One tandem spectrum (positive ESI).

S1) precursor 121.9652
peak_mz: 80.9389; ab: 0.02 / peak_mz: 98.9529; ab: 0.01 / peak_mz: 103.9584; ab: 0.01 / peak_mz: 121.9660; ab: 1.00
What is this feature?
Reads as inorganic or metal-containing ion. A better scan would help confirm this. Elutes at 610 s.

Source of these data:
Source: Homo sapiens
Instrument: maXis
Study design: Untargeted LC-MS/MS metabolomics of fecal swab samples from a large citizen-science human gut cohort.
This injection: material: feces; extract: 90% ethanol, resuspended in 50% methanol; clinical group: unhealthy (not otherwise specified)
Project: AmericanGut3K dataset
Accession: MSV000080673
